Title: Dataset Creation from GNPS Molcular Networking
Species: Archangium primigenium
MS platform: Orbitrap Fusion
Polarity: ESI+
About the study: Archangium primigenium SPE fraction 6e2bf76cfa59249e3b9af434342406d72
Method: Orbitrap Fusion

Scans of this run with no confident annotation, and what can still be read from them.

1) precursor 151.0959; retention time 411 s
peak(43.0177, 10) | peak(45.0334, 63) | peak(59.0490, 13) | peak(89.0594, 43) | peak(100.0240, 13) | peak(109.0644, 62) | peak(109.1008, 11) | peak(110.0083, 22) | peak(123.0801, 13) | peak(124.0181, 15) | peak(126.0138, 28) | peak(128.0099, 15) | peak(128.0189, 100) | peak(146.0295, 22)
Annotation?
Ion formula probably C6H15O4+. May be an in-source fragment. Much of the strong signal is not assigned to this ion.

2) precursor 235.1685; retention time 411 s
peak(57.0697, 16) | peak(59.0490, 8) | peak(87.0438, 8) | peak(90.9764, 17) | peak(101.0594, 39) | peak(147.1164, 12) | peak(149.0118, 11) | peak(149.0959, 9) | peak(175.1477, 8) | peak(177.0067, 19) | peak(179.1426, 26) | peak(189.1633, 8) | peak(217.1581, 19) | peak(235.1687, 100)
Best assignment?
Ion C15H23O2+, likely [M+H]+ of C15H22O2; structure open. Estimated probability 0.77.

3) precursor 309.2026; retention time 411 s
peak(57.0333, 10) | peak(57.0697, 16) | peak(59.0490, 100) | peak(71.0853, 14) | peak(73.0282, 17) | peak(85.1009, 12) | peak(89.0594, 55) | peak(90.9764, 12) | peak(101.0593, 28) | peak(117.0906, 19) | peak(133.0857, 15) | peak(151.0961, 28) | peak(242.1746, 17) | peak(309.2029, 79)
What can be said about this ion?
Ion formula probably C16H30NaO4+. The call may need more than this one scan. Estimated probability 0.64.

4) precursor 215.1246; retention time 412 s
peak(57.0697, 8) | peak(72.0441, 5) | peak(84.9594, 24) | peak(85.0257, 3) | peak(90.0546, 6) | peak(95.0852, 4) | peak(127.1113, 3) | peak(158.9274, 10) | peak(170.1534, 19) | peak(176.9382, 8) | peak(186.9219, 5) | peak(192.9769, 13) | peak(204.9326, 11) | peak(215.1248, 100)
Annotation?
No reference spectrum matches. No formula scored well. Low-mass fragments fit 57.0697 C4H9+.

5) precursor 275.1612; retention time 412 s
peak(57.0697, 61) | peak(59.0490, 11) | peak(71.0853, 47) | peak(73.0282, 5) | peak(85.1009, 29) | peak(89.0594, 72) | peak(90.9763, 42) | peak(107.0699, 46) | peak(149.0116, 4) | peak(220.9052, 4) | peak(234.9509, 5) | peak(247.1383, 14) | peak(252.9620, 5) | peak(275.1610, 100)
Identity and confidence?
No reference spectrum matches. No formula scored well. Low-mass fragments fit 107.0699 C4H11O3+, 89.0594 C4H9O2+, 85.1009 C6H13+, 73.0282 C3H5O2+, 71.0853 C5H11+, 59.0490 C3H7O+, 57.0697 C4H9+. Possible markers: 89.0594 (polyethylene glycol unit).

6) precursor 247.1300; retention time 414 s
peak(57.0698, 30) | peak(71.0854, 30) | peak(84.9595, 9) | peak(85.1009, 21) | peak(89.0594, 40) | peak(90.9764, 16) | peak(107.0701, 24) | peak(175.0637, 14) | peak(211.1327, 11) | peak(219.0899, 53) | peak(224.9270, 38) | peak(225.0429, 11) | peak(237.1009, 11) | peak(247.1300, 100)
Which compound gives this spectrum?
Ion C13H20NaO3+, likely [M+Na]+ of C13H20O3; structure open. This ion alone may not settle the call. Estimated probability 0.83.

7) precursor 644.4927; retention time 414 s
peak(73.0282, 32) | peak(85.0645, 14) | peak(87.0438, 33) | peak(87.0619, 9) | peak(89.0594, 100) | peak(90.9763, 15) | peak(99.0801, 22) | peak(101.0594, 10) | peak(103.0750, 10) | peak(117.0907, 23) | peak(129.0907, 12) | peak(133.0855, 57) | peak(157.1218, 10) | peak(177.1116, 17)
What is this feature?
Ion formula probably C32H70NO11+. Estimated probability 0.71.

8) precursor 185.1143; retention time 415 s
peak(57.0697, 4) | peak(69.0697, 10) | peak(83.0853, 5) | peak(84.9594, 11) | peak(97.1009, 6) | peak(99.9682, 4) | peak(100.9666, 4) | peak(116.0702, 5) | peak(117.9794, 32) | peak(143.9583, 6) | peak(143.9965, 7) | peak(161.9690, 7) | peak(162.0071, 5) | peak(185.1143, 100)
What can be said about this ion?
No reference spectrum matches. No formula scored well. Low-mass fragments fit 116.0702 C5H10NO2+, 57.0697 C4H9+.

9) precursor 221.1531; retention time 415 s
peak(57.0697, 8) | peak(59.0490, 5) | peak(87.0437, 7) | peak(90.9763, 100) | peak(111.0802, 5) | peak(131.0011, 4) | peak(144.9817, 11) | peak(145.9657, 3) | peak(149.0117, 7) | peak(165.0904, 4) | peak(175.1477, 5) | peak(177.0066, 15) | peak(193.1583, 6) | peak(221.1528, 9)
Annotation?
Ion C14H21O2+, likely [M+H]+ of C14H20O2; structure open. Much of the strong signal is not assigned to this ion.

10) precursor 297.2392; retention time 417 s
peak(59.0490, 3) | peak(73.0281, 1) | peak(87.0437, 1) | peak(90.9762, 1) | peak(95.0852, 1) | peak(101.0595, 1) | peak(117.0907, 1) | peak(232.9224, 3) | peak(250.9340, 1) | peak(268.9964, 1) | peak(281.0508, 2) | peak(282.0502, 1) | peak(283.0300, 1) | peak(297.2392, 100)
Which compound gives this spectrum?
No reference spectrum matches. No formula scored well. Low-mass fragments fit 117.0907 C6H13O2+, 95.0852 C7H11+, 87.0437 C4H7O2+, 73.0281 C3H5O2+, 59.0490 C3H7O+.

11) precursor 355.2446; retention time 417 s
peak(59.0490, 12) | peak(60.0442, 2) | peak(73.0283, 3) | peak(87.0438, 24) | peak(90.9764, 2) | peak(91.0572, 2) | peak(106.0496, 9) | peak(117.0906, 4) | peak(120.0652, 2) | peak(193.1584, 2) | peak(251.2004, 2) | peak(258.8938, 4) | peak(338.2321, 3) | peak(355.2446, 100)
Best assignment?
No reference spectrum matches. No formula scored well. Low-mass fragments fit 120.0652 C4H10NO3+, 117.0906 C6H13O2+, 106.0496 C3H8NO3+, 87.0438 C4H7O2+, 73.0283 C3H5O2+, 60.0442 C2H6NO+, 59.0490 C3H7O+.

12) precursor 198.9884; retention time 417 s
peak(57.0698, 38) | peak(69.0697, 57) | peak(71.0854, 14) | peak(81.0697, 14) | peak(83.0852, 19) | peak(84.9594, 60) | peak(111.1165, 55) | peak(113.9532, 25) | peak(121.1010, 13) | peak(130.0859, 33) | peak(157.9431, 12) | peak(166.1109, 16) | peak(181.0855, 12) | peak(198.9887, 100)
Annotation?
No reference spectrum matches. No formula scored well.

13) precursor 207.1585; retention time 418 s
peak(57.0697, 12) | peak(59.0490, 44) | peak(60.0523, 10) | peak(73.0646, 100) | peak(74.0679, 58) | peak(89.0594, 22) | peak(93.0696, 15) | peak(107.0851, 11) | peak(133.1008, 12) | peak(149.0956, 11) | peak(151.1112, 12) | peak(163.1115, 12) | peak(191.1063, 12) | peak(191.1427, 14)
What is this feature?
Fragments: 93.0696 C7H9+, 89.0594 C4H9O2+, 73.0646 C4H9O+, 59.0490 C3H7O+. Ion C10H23O4+, likely [M+H]+ of C10H22O4; structure open. Estimated probability 0.76.
Chance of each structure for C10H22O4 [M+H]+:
- COCC(C)OCC(C)OCC(C)O 0.13
- COCCCOCCOCCCCO (in silico) 0.03
- something else 0.84

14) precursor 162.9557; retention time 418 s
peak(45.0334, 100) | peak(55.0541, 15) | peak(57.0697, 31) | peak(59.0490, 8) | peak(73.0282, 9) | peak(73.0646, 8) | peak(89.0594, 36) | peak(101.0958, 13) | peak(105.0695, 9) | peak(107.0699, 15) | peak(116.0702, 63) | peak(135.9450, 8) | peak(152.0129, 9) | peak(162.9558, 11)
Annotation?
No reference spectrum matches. No formula scored well.

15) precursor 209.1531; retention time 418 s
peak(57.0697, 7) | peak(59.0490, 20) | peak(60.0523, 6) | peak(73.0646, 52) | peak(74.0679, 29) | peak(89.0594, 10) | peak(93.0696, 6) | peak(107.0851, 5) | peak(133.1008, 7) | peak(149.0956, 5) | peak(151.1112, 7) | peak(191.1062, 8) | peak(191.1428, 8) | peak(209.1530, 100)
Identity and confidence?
Ion C13H21O2+, likely [M+H]+ of C13H20O2; structure open. Estimated probability 0.78.

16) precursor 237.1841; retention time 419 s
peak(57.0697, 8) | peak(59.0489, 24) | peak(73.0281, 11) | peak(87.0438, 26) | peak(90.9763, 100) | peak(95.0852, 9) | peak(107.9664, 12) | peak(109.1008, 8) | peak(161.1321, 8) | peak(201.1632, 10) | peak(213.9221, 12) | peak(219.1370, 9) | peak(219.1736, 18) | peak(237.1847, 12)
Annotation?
Fragment formulas: 219.1736 C15H23O+, 87.0438 C4H7O2+, 59.0489 C3H7O+. Ion C15H25O2+, likely [M+H]+ of C15H24O2; structure open.

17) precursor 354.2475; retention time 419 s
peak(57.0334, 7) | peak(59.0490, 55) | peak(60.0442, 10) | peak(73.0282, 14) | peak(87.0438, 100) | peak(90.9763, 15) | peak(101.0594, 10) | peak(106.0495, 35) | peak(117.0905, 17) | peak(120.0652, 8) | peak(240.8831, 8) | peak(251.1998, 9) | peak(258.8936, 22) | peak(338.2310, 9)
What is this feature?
Ion formula probably C16H36NO7+. Estimated probability 0.80.

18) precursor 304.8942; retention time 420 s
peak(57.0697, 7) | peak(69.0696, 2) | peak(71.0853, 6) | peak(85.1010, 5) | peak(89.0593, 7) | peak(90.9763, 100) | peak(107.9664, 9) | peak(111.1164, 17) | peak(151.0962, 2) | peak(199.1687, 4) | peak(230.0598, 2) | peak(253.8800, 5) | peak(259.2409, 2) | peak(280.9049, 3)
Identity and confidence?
Reads as inorganic or metal-containing ion. Estimated probability 0.80.

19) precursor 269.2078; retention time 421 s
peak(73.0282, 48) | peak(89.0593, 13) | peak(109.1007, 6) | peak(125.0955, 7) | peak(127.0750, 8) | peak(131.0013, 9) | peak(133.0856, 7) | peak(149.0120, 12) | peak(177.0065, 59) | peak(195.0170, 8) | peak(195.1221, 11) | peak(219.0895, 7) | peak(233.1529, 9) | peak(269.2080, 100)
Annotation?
Ion formula probably C14H30NaO3+. This ion alone may not settle the call.

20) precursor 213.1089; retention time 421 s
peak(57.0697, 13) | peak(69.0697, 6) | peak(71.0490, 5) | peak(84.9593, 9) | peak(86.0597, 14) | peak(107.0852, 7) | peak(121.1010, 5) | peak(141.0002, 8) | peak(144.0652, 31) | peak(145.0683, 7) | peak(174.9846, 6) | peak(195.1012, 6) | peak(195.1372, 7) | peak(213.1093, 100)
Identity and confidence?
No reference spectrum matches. No formula scored well. Low-mass fragments fit 144.0652 C6H10NO3+, 71.0490 C4H7O+, 69.0697 C5H9+, 57.0697 C4H9+.

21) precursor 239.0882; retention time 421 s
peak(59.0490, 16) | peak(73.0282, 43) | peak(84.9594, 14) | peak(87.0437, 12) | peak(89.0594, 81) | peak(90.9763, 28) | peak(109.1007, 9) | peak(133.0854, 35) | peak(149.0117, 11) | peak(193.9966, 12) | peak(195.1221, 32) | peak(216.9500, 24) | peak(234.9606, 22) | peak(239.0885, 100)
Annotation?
Ion formula probably C10H16NaO5+. This ion alone may not settle the call. Estimated probability 0.76.

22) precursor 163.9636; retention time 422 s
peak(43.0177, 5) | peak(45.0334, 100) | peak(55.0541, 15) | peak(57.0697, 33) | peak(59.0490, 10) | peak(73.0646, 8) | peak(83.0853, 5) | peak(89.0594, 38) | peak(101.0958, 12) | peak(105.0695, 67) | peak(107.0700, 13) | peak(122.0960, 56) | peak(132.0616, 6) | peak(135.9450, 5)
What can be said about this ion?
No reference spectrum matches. No formula scored well.

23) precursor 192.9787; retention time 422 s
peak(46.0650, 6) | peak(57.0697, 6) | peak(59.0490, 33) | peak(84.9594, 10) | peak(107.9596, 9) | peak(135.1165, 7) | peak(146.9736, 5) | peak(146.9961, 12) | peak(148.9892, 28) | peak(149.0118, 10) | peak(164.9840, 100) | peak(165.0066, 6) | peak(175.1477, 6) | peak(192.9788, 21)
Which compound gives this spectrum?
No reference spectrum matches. No formula scored well. Precursor loses CO to 164.9840, CO2 to 148.9892.

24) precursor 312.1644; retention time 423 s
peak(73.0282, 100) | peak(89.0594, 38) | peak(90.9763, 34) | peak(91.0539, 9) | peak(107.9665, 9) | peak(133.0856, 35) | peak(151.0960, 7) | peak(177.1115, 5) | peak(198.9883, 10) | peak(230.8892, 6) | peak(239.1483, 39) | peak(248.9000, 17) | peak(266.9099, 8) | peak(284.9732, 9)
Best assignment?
Ion C12H26NO8+, likely [M+NH4]+ of C12H22O8; structure open. Estimated probability 0.75.
Chance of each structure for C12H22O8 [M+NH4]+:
- O=COCCOCCOCCOCCOCCOC=O (in silico) 0.14
- O=C(O)CCOCCOCCOCCOCCC(=O)O 0.07
- something else 0.79

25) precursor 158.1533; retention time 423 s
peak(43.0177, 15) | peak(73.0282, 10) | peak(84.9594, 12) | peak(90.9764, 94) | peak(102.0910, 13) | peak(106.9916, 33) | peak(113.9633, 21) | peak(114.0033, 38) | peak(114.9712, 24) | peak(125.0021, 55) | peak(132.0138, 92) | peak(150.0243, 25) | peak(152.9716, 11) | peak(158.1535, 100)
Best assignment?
Ion formula probably C9H20NO+. This scan alone may not settle the call. Much of the strong signal is not assigned to this ion.

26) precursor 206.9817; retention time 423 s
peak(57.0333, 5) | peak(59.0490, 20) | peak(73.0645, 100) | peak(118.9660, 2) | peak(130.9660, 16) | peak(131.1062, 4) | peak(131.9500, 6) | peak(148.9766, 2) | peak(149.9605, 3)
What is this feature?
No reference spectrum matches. No formula scored well.

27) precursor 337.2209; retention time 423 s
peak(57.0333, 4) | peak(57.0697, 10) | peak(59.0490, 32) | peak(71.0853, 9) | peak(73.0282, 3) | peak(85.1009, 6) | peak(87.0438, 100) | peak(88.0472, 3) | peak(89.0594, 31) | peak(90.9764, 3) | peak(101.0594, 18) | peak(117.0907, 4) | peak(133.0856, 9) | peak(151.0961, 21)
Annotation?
Ion C16H33O7+, likely [M+H]+ of C16H32O7; structure open. Estimated probability 0.86.

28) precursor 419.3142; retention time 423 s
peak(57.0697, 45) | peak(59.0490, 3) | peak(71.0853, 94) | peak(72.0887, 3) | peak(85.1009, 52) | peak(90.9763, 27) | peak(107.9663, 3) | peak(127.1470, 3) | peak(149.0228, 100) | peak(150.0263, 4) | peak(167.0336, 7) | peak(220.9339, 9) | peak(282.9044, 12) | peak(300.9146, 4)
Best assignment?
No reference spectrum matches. Formula candidates: C26H43O4+ (56% of fragment height). If right, neutral C26H42O4, [M+H]+. Low-mass fragments fit 85.1009 C6H13+, 71.0853 C5H11+, 57.0697 C4H9+.

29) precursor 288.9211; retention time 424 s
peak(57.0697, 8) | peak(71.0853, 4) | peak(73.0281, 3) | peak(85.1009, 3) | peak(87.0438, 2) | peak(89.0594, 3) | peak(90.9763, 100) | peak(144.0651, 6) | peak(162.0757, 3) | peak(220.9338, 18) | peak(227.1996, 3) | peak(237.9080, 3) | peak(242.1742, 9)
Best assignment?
Reads as inorganic or metal-containing ion. Estimated probability 0.80.
